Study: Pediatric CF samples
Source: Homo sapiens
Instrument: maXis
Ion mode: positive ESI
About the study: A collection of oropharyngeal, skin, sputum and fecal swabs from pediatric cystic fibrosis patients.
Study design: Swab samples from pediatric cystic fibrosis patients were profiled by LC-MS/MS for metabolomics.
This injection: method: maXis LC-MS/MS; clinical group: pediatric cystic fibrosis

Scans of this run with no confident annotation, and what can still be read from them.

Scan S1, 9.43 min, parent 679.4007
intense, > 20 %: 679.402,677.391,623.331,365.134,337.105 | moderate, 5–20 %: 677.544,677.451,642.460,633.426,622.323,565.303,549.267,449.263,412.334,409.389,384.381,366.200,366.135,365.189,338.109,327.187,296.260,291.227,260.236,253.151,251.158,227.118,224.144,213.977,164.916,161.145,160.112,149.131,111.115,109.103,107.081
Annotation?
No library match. No confident formula. Small ions: 160.112 C11H14N+, 107.081 C3H11N2O2+.

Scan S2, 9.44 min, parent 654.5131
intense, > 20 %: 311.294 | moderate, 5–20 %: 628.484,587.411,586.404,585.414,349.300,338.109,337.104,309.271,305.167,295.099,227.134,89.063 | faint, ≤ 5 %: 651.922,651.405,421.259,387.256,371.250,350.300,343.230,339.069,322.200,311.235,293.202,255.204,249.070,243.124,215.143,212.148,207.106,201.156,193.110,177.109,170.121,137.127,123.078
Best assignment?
Ion C34H72NO10+, likely [M+NH4]+ of C34H68O10; structure open. Likely class: Fatty Acyls. Estimated probability 0.75.
Annotated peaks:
  311.235: C22H31O+
  311.294: C20H39O2+
Chance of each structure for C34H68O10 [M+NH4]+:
  CCCCCCCCCCCCCCCCCC(=O)OCCOCCOCCOCCOCCOCCOCCOCCO: 44%
  CCCCCCCCCCOCCOCCOCCOCCOCCOCCOCCOCCOC(=O)CCCCCCC: 3%
  other: 53%

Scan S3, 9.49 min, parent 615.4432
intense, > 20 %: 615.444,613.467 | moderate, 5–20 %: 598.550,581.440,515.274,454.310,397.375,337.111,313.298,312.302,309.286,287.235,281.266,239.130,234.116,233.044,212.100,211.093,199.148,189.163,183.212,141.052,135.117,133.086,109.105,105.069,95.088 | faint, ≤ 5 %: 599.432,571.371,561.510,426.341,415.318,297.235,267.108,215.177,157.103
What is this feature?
Best ion formula, uncertain: C32H64NaO9+. This ion alone may not settle the call.

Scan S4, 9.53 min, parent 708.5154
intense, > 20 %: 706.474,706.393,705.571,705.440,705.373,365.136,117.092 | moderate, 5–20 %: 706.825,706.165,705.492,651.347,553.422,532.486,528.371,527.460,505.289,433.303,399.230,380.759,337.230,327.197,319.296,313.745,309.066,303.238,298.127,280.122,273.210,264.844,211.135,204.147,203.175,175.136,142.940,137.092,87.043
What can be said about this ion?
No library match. No confident formula. Losses from the precursor: C6H8O6 to 532.486. Small ions: 87.043 C4H7O2+.

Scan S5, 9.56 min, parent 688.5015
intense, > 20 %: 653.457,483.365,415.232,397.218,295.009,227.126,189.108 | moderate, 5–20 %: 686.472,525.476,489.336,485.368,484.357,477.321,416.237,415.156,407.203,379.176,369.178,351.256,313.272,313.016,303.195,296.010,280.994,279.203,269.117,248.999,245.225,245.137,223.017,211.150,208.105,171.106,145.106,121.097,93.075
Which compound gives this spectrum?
Best ion formula, uncertain: C37H70NO10+.
Annotated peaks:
  227.126: C12H19O4+
  245.137: C12H21O5+
  245.225: C18H29+
  269.117: C17H17O3+
  303.195: C19H27O3+
  313.272: C19H37O3+
  415.232: C21H35O8+
  483.365: C28H51O6+
  653.457: C37H65O9+ loss of H2O + NH3

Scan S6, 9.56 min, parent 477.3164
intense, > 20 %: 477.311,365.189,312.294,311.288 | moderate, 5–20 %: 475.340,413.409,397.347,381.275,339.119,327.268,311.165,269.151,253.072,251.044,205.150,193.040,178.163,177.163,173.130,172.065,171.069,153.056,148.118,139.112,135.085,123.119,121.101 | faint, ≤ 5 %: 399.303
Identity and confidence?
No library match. No confident formula. Small ions: 139.112 C9H15O+, 121.101 C9H13+.

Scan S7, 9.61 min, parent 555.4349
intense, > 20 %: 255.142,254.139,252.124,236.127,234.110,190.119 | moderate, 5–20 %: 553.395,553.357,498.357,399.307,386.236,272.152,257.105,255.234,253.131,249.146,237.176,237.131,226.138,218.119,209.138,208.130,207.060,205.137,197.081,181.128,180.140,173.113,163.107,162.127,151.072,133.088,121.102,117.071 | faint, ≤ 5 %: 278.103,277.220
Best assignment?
Ion C31H59N2O6+, likely [M+NH4]+ of C31H55NO6; structure open. This ion alone may not settle the call. Estimated probability 0.70.
Annotated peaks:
  121.102: C9H13+
  162.127: C11H16N+
  163.107: C6H15N2O3+
  197.081: C10H13O4+
  207.060: C6H11N2O6+
  209.138: C9H21O5+
  236.127: C13H18NO3+
  254.139: C13H20NO4+
  272.152: C16H20N2O2+•

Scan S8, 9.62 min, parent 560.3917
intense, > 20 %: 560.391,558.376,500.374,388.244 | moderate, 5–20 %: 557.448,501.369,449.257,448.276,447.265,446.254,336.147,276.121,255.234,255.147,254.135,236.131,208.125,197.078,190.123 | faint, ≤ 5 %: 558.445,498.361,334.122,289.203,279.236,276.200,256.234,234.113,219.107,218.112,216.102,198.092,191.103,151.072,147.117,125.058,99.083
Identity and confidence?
Best ion formula, uncertain: C31H55NNaO6+. A better scan would help confirm this.
